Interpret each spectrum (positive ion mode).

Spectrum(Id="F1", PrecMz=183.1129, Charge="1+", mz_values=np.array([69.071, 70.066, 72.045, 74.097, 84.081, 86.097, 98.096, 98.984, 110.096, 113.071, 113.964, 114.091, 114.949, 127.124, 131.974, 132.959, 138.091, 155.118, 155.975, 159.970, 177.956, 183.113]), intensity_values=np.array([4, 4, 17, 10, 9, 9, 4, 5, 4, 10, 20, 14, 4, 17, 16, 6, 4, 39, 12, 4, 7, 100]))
Tentative composition C9H15N2O2+. The call may need more than this one scan. Observed at 3.4 min.
Ranked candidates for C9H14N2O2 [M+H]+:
Cyclo(dehydroala-Leu), C=C1NC(=O)C(CC(C)C)NC1=O, p=0.16
Cyclo-(dehydroAla-Ile), C=C1NC(=O)C(C(C)CC)NC1=O, p=0.03
none of these, p=0.81
Annotated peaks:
69.071: C5H9+
70.066: C4H8N+
72.045: C3H6NO+
74.097: C4H12N+
84.081: C5H10N+ loss of C4H5NO2
86.097: C5H12N+ loss of C4H3NO2
98.096: C6H12N+ loss of C3H3NO2
110.096: C7H12N+ loss of C2H3NO2
113.071: C5H9N2O+ loss of C4H6O
114.091: C6H12NO+ loss of C3H3NO
127.124: C7H15N2+ loss of C2O2
138.091: C8H12NO+ loss of CH3NO
155.118: C8H15N2O+ loss of CO
183.113: C9H15N2O2+ (precursor)

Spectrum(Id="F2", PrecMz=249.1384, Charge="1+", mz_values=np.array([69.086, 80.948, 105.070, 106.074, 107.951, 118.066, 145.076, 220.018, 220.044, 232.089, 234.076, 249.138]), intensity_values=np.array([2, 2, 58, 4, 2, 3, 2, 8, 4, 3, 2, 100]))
Composition C17H17N2+; not identified further. A better scan would help confirm this. Observed at 3.5 min.
Annotated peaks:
105.070: C8H9+
118.066: C8H8N+
145.076: C9H9N2+
249.138: C17H17N2+ (precursor)

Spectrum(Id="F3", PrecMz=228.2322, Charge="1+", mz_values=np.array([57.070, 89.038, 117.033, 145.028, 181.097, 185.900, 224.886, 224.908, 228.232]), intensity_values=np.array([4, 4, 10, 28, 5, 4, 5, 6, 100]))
Tentative composition C14H30NO+. A better scan would help confirm this. Observed at 3.5 min.

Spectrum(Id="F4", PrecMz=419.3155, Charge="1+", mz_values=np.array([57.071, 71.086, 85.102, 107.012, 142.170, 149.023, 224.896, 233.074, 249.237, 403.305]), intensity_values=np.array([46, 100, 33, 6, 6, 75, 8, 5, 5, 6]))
Likely formula C26H42O4 ([M+H]+, ion C26H43O4+). Likely class: Benzene and substituted derivatives. Observed at 3.4 min.
Ranked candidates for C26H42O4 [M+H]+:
Diisononyl phthalate, CC(C)CCCCCCOC(=O)c1ccccc1C(=O)OCCCCCCC(C)C, p=0.30
Bis(3,5,5-trimethylhexyl) phthalate, CC(CCOC(=O)c1ccccc1C(=O)OCCC(C)CC(C)(C)C)CC(C)(C)C, p=0.05
bis(2,4-dimethylheptyl) benzene-1,2-dicarboxylate, CCCC(C)CC(C)COC(=O)c1ccccc1C(=O)OCC(C)CC(C)CCC, p=0.03
none of these, p=0.62
Annotated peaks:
57.071: C4H9+
71.086: C5H11+
85.102: C6H13+
149.023: C8H5O3+

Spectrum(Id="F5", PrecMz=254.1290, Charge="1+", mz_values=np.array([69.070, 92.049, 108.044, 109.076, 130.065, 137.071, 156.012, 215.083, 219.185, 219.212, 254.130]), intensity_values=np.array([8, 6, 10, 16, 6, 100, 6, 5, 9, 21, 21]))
Tentative composition C15H16N3O+. Observed at 3.4 min.
Annotated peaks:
69.070: C5H9+
92.049: C6H6N+
108.044: C6H6NO+
109.076: C6H9N2+
130.065: C9H8N+
137.071: C7H9N2O+
254.130: C15H16N3O+ (precursor)

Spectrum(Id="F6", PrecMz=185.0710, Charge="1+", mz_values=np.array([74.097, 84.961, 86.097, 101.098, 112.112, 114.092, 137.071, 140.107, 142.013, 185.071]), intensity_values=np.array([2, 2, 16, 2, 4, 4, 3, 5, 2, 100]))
By mass alone: 74.097 C4H12N+. Observed at 3.4 min.

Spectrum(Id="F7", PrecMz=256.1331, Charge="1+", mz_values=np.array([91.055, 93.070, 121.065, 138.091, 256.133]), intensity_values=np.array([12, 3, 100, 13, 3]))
[M+H]+ of C16H17NO2; best candidate, uncertain: N-[2-(4-hydroxyphenyl)ethyl]-2-phenylacetamide, O=C(Cc1ccccc1)NCCc1ccc(O)cc1. Observed at 3.5 min.
Ranked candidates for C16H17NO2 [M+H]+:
N-[2-(4-hydroxyphenyl)ethyl]-2-phenylacetamide, O=C(Cc1ccccc1)NCCc1ccc(O)cc1, p=0.68
none of these, p=0.32
Annotated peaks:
91.055: C7H7+
121.065: C8H9O+
138.091: C8H12NO+
256.133: C16H18NO2+ (precursor)

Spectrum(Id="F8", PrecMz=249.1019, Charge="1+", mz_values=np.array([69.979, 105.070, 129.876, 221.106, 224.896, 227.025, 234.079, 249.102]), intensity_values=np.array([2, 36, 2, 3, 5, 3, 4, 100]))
Likely formula C16H12N2O ([M+H]+, ion C16H13N2O+). Observed at 3.5 min.
Ranked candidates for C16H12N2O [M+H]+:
2-(3,4-dimethylphenoxy)benzene-1,3-dicarbonitrile, Cc1ccc(Oc2c(C#N)cccc2C#N)cc1C, p=0.14
none of these, p=0.86
Annotated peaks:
105.070: C8H9+
249.102: C16H13N2O+ (precursor)

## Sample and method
Species: Escherichia coli
Mass spectrometer: Q Exactive HF
Preparation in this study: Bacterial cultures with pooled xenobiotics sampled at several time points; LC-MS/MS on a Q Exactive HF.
Sample metadata: time: time point 9; method: Q Exactive HF
Study: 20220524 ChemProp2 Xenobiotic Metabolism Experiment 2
